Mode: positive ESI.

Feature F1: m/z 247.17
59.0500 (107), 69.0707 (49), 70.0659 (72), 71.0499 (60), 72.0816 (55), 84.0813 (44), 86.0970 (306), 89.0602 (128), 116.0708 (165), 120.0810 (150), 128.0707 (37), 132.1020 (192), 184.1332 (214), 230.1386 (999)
Small ions: 89.0602 C4H9O2+, 86.0970 C5H12N+. Possible markers: 86.0970 (leucine or isoleucine immonium). Observed at 1.7 min.

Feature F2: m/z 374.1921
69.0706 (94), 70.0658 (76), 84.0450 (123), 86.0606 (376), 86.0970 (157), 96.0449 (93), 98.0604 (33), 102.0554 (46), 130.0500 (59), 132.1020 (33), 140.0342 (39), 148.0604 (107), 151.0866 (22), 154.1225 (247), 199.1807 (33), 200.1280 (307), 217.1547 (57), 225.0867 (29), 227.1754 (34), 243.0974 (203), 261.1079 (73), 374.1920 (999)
Small ions: 154.1225 C9H16NO+, 151.0866 C8H11N2O+, 140.0342 C6H6NO3+, 132.1020 C6H14NO2+, 130.0500 C5H8NO3+, 102.0554 C4H8NO2+, 98.0604 C5H8NO+, 96.0449 C5H6NO+, 86.0970 C5H12N+, 86.0606 C4H8NO+, 84.0450 C4H6NO+. Possible markers: 86.0970 (leucine or isoleucine immonium), 84.0450 (glutamate or glutamine fragment). Observed at 1.7 min.

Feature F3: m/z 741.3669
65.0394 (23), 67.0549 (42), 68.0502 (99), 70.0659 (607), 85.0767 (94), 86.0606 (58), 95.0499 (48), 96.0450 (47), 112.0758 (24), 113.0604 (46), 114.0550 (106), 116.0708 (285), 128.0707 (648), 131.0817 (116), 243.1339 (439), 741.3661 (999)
Small ions: 131.0817 C5H11N2O2+, 128.0707 C6H10NO2+, 116.0708 C5H10NO2+, 114.0550 C5H8NO2+, 113.0604 C6H9O2+, 96.0450 C5H6NO+, 86.0606 C4H8NO+. Observed at 1.8 min.

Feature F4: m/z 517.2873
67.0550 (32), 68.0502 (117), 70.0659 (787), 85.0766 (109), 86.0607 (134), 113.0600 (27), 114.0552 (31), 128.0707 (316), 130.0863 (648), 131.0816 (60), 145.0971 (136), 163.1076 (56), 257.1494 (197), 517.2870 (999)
Small ions: 163.1076 C6H15N2O3+, 145.0971 C6H13N2O2+, 131.0816 C5H11N2O2+, 130.0863 C6H12NO2+, 128.0707 C6H10NO2+, 86.0607 C4H8NO+, 85.0766 C4H9N2+. Observed at 1.8 min.

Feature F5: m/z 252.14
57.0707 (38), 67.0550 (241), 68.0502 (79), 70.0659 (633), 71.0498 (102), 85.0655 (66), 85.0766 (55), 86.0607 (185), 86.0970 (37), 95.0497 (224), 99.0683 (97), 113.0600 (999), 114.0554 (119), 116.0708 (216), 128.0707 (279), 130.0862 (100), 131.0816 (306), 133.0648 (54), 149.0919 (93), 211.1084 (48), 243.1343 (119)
Small ions: 95.0497 C6H7O+, 86.0607 C4H8NO+, 85.0766 C4H9N2+. Observed at 1.8 min.

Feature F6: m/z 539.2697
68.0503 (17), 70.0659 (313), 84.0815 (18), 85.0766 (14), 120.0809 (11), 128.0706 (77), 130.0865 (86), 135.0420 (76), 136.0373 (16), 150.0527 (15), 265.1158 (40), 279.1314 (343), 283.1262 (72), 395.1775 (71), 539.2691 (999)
Small ions: 130.0865 C6H12NO2+, 128.0706 C6H10NO2+. Observed at 1.8 min.

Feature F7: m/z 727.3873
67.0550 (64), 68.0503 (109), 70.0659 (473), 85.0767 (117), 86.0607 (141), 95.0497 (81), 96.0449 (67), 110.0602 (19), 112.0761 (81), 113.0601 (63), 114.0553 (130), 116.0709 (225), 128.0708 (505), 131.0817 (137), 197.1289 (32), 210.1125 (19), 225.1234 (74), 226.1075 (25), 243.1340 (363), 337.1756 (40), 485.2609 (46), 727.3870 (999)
Small ions: 131.0817 C5H11N2O2+, 128.0708 C6H10NO2+, 116.0709 C5H10NO2+, 114.0553 C5H8NO2+, 113.0601 C6H9O2+, 112.0761 C6H10NO+, 96.0449 C5H6NO+, 95.0497 C6H7O+, 86.0607 C4H8NO+. Observed at 1.8 min.

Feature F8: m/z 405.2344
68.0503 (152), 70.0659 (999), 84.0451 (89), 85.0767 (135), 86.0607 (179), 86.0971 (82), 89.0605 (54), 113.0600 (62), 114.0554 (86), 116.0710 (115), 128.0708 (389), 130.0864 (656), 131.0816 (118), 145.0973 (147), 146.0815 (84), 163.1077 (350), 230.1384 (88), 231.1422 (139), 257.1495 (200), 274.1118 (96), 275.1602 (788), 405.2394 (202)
Small ions: 163.1077 C6H15N2O3+, 146.0815 C6H12NO3+, 145.0973 C6H13N2O2+, 131.0816 C5H11N2O2+, 130.0864 C6H12NO2+, 128.0708 C6H10NO2+, 116.0710 C5H10NO2+, 114.0554 C5H8NO2+, 113.0600 C6H9O2+, 86.0971 C5H12N+. Observed at 1.9 min.

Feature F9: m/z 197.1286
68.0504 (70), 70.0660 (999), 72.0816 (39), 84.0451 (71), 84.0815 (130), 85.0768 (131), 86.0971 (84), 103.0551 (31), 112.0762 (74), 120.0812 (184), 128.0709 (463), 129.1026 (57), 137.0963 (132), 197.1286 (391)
Small ions: 137.0963 C9H13O+, 129.1026 C6H13N2O+, 128.0709 C6H10NO2+, 120.0812 C8H10N+, 112.0762 C6H10NO+. Possible markers: 120.0812 (phenylalanine immonium). Observed at 1.9 min.

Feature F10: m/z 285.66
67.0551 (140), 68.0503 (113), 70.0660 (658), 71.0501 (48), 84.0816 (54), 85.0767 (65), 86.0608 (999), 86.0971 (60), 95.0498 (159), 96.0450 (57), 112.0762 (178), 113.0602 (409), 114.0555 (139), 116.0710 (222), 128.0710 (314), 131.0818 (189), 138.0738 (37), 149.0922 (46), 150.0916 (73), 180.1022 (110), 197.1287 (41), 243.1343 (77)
No confident match or formula. Observed at 1.9 min.

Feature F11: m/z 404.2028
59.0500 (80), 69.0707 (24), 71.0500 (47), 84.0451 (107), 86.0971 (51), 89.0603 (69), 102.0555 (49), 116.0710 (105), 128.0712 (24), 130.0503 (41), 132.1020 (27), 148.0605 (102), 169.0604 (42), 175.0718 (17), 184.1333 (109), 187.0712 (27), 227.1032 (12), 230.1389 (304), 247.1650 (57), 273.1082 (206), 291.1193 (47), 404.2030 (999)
Small ions: 148.0605 C5H10NO4+, 132.1020 C6H14NO2+, 130.0503 C5H8NO3+, 128.0712 C6H10NO2+, 116.0710 C5H10NO2+, 102.0555 C4H8NO2+, 89.0603 C4H9O2+. Possible markers: 89.0603 (polyethylene glycol unit). Observed at 1.9 min.

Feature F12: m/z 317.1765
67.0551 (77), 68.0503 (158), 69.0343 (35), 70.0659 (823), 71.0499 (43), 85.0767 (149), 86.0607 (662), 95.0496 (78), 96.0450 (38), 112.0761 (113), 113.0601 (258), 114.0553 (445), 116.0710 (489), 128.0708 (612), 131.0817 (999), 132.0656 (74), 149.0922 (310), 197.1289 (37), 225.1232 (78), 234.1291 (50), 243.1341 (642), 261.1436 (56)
Small ions: 116.0710 C5H10NO2+, 114.0553 C5H8NO2+, 113.0601 C6H9O2+, 112.0761 C6H10NO+, 95.0496 C6H7O+. Observed at 1.9 min.

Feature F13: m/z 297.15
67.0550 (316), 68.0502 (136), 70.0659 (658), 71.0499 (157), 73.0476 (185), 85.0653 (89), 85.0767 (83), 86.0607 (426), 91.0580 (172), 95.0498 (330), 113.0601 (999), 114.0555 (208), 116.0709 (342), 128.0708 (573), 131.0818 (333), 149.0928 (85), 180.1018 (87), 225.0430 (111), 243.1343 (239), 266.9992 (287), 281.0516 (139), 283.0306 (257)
Small ions: 149.0928 C5H13N2O3+, 131.0818 C5H11N2O2+, 116.0709 C5H10NO2+, 113.0601 C6H9O2+, 95.0498 C6H7O+, 85.0653 C5H9O+. Observed at 1.9 min.

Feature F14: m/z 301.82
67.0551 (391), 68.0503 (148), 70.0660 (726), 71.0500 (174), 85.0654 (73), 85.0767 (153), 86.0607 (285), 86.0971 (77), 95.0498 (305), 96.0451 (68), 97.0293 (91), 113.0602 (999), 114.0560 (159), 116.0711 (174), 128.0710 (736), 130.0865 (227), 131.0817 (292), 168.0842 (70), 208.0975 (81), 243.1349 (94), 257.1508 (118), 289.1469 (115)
Small ions: 96.0451 C5H6NO+, 95.0498 C6H7O+, 85.0654 C5H9O+. Observed at 2.0 min.

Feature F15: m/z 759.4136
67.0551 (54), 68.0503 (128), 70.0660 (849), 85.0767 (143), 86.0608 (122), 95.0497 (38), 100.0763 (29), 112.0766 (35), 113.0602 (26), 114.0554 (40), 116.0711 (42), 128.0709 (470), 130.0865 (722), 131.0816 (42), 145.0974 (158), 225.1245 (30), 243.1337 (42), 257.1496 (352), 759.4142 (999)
Small ions: 145.0974 C6H13N2O2+, 130.0865 C6H12NO2+, 128.0709 C6H10NO2+. Observed at 2.0 min.

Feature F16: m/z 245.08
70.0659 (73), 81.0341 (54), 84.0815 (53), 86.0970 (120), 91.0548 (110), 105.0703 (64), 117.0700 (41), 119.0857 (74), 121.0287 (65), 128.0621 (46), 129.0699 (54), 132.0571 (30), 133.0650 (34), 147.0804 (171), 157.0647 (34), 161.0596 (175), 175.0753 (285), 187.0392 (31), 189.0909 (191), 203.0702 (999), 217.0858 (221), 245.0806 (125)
Small ions: 147.0804 C10H11O+, 129.0699 C10H9+, 119.0857 C9H11+, 105.0703 C8H9+, 91.0548 C7H7+, 86.0970 C5H12N+, 81.0341 C5H5O+. Observed at 2.1 min.

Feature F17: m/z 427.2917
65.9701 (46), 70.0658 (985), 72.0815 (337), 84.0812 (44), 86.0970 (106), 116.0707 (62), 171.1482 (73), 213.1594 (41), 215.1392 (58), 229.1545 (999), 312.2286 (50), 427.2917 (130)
Small ions: 116.0707 C5H10NO2+, 86.0970 C5H12N+. Observed at 2.2 min.

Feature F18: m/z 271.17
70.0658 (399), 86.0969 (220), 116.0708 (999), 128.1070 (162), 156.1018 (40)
Small ions: 86.0969 C5H12N+. Possible markers: 86.0969 (leucine or isoleucine immonium). Observed at 2.2 min.

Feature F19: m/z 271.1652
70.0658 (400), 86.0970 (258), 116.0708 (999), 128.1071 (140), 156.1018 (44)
Small ions: 128.1071 C7H14NO+, 116.0708 C5H10NO2+, 86.0970 C5H12N+. Possible markers: 86.0970 (leucine or isoleucine immonium). Observed at 2.2 min.

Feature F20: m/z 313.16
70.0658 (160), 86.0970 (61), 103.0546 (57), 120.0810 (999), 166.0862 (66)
Small ions: 120.0810 C8H10N+, 103.0546 C8H7+, 86.0970 C5H12N+. Possible markers: 120.0810 (phenylalanine immonium). Observed at 2.2 min.

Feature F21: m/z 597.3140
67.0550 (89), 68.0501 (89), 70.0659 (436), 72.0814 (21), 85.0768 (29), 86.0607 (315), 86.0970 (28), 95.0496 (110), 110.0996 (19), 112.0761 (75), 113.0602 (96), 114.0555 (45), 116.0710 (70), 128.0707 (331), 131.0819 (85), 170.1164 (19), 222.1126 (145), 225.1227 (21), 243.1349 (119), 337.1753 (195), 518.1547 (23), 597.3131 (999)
Small ions: 131.0819 C5H11N2O2+, 128.0707 C6H10NO2+, 116.0710 C5H10NO2+, 114.0555 C5H8NO2+, 113.0602 C6H9O2+, 112.0761 C6H10NO+, 95.0496 C6H7O+, 86.0970 C5H12N+. Observed at 2.2 min.

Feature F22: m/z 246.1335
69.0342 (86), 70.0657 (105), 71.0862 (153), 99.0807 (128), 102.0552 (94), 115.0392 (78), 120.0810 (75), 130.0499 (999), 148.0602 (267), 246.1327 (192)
Small ions: 130.0499 C5H8NO3+, 115.0392 C5H7O3+, 102.0552 C4H8NO2+, 99.0807 C6H11O+. Observed at 2.3 min.

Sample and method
Sample origin: Penicillium viridicatum
Mass spectrometer: Q Exactive Plus
Study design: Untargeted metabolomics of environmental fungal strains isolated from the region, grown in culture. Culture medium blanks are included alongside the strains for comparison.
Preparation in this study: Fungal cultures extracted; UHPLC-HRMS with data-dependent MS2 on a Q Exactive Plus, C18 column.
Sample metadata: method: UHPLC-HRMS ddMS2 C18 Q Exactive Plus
Data set: environmental fungi dataset 01
